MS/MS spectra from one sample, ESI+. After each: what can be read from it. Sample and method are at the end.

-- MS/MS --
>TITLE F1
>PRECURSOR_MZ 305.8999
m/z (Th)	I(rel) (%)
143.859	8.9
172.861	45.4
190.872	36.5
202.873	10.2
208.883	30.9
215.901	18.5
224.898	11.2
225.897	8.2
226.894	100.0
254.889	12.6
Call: Likely inorganic or metal-containing ion. (p = 0.80). tR 12.4 min.

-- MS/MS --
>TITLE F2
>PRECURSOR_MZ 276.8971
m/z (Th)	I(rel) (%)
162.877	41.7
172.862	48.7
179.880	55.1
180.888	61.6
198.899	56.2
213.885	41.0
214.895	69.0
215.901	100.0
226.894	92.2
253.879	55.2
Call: Likely inorganic or metal-containing ion. (p = 0.80). tR 12.4 min.

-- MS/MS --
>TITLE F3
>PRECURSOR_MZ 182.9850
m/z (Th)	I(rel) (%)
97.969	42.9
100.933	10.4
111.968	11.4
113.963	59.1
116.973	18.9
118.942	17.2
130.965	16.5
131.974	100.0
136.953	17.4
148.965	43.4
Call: Likely inorganic or metal-containing ion. (p = 0.80). tR 12.5 min.

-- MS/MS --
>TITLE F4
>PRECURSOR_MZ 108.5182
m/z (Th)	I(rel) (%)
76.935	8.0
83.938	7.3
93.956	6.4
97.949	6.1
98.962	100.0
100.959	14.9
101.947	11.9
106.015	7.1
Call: Likely inorganic or metal-containing ion. (p = 0.80). tR 12.2 min.

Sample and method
Organism or sample type: Homo sapiens
Instrument: maXis
Sample metadata: extract: methanol-water (4:1); method: positive ESI, C18 RP-UPLC, maXis Impact, 10 uL injection; material: breast milk; clinical group: healthy
Keywords: breast milk, GNPS, SEED CMI
